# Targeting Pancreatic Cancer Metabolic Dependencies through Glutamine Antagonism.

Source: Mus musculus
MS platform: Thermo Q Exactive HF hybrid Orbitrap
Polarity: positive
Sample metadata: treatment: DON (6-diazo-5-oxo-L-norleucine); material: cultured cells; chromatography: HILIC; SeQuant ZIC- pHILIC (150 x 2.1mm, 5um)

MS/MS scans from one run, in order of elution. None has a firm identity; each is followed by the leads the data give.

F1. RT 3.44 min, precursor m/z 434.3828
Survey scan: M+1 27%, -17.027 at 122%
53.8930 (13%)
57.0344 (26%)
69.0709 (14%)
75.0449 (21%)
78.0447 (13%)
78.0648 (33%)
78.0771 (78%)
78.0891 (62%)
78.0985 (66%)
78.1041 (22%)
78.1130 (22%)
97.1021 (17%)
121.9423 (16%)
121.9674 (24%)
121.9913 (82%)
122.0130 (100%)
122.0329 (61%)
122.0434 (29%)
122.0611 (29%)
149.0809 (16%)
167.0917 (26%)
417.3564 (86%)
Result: Tentative composition C24H52NO5+. This ion alone may not settle the call. Some main peaks are unassigned, so the spectrum may be mixed.

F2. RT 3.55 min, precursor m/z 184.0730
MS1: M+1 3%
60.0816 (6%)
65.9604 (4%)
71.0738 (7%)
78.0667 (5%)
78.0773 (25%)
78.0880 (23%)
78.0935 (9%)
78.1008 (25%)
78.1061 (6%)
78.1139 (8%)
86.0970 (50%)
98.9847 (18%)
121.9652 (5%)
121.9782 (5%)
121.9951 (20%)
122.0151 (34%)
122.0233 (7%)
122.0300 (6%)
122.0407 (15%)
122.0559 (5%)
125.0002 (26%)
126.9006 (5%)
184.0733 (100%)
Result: Ion formula C5H15NO4P+; adduct and structure open. May be an in-source fragment.

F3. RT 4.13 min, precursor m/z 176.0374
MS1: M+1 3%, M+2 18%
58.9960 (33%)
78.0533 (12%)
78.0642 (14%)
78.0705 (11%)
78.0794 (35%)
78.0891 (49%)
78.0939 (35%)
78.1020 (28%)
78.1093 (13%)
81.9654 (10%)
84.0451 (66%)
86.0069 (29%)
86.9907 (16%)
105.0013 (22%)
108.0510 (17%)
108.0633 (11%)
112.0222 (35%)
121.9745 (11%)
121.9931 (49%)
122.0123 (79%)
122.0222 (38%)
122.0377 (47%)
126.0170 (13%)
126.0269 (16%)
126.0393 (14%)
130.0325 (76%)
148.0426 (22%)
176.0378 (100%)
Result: Tentative composition C6H10NO3S+. The call may need more than this one scan. Some main peaks are unassigned, so the spectrum may be mixed.

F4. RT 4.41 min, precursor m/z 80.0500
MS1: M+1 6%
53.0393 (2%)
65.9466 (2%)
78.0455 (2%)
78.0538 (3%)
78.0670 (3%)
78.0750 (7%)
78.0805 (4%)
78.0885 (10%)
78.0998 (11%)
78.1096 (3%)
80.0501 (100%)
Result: Mass differences fit HCN to 53.0393. Fragments with one fitting formula: 53.0393 C4H5+.

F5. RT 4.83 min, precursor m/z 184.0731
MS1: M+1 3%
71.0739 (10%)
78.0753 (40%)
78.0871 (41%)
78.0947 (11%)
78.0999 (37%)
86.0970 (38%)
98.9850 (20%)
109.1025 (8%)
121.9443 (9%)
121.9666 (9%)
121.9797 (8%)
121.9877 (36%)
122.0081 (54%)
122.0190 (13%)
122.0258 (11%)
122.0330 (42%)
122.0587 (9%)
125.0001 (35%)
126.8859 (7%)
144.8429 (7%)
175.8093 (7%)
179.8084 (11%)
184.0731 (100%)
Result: Ion formula C5H15NO4P+; adduct and structure open. May be an in-source fragment. Some main peaks are unassigned, so the spectrum may be mixed.

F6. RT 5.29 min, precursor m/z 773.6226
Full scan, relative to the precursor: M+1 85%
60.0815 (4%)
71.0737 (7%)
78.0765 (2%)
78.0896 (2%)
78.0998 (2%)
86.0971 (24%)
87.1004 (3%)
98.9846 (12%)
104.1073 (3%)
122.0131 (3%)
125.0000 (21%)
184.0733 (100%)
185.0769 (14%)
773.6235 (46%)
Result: Likely the lipid PC O-36:2 (C44H86NO7P, [M+H]+). What was isolated is the M+1 isotope of that ion.

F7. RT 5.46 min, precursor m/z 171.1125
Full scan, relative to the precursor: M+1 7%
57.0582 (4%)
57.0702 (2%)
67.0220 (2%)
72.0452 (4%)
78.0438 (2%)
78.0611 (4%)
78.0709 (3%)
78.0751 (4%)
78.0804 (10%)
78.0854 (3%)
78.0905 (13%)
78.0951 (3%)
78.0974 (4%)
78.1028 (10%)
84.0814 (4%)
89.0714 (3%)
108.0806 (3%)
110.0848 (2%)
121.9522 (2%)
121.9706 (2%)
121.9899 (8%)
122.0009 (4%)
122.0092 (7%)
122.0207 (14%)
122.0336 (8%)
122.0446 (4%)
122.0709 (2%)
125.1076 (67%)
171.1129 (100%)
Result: Ion C8H15N2O2+, likely [M+H]+ of C8H14N2O2; structure open.

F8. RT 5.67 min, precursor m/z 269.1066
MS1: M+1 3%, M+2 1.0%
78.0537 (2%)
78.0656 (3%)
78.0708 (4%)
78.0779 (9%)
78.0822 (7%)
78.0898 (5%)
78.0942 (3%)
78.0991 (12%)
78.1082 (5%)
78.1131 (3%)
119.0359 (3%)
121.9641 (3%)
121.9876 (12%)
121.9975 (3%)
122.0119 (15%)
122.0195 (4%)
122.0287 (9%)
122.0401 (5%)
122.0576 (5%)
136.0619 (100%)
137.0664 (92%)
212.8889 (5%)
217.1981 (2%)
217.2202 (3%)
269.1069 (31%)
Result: Tentatively Adenosine, Nc1ncnc2c1ncn2C1OC(CO)C(O)C1O or a related isomer (C10H13N5O4, [M+H]+). Likely class: Purine nucleosides. What was isolated is the M+1 isotope of that ion.

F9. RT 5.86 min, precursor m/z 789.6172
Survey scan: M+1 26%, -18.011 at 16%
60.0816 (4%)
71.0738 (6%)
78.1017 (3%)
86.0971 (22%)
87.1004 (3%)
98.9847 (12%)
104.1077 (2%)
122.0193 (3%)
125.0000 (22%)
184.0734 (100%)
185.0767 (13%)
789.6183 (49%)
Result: Lipid PC 36:1 (C44H86NO8P, [M+H]+); chains and positions are not fixed. What was isolated is the M+1 isotope of that ion.

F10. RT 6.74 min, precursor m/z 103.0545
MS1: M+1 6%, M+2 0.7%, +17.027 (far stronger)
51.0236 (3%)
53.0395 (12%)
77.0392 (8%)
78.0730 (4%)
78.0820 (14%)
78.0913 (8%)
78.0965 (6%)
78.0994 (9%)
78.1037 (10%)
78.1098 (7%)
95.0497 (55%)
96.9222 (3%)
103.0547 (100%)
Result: Fragments with one fitting formula: 77.0392 C6H5+, 51.0236 C4H3+.

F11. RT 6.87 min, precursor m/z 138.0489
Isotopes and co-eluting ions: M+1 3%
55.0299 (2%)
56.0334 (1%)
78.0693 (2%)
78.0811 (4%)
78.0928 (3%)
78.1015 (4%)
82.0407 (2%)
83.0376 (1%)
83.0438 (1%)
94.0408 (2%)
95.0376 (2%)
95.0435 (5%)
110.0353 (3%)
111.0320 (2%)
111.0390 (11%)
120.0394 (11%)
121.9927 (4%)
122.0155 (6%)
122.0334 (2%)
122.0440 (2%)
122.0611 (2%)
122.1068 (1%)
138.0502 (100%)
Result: Mass differences fit H2O to 120.0394, HCN to 111.0390, HNCO to 95.0435.

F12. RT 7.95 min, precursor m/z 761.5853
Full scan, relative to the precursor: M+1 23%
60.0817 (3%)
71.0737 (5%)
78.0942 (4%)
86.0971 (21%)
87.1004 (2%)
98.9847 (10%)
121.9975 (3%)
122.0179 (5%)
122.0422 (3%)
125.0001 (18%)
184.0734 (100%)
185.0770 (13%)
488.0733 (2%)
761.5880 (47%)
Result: Ion formula C42H83NO8P+; adduct and structure open. Likely class: Glycerophospholipids. What was isolated is the M+1 isotope of that ion.

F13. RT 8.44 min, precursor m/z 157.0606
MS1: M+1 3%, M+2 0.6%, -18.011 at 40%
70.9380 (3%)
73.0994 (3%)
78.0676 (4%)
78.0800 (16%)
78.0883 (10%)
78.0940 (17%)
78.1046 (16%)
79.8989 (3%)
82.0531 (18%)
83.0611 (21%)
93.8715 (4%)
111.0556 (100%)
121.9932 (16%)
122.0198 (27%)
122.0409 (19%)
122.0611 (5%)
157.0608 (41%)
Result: Ion C6H9N2O3+, likely [M+H]+ of C6H8N2O3; structure open.
Possible structures for C6H8N2O3 [M+H]+ (probability): O=C(O)C(O)Cc1c[nH]cn1: 0.32 | Imidazol-4-one-5-propionic acid, O=C(O)CCC1N=CNC1=O: 0.08 | other: 0.60
Fragment ions: 157.0608 = precursor | 111.0556 = C5H7N2O+ loss of CH2O2 | 83.0611 = C4H7N2+ loss of C2H2O3

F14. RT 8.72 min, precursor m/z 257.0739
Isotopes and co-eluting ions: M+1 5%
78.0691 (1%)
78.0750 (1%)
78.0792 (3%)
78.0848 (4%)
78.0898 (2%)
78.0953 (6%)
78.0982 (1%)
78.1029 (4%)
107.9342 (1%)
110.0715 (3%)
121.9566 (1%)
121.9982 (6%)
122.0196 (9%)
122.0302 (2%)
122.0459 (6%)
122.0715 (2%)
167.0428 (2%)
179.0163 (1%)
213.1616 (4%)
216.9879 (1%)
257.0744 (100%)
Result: No annotation.

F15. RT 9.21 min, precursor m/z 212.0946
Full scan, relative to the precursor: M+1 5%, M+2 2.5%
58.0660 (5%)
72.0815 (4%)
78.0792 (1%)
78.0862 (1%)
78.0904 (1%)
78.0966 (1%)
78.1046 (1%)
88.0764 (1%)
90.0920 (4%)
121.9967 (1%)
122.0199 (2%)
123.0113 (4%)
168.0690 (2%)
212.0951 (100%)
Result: [M+H]+ of C7H17NO4S; best candidate, uncertain: C[N+](C)(CCO)CCCS(=O)(=O)[O-]. Likely class: Organic sulfonic acids and derivatives.
Possible structures for C7H17NO4S [M+H]+ (probability): C[N+](C)(CCO)CCCS(=O)(=O)[O-]: 0.68 | other: 0.32
Fragment ions: 212.0951 = precursor | 168.0690 = C5H14NO3S+ loss of C2H4O | 123.0113 = C3H7O3S+ loss of C4H11NO | 90.0920 = C4H12NO+ loss of C3H6O3S | 88.0764 = C4H10NO+ loss of C3H8O3S | 72.0815 = C4H10N+ loss of C3H8O4S | 58.0660 = C3H8N+ loss of C4H10O4S

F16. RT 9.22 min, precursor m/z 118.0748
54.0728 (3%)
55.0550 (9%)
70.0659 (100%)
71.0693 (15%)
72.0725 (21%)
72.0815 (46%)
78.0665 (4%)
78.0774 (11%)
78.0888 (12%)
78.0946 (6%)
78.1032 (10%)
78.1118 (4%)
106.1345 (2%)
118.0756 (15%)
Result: Fragments with one fitting formula: 72.0815 C4H10N+, 70.0659 C4H8N+, 55.0550 C4H7+. Commonly read as 70.0659 (proline immonium), though other structures fit. The spectrum may be mixed.
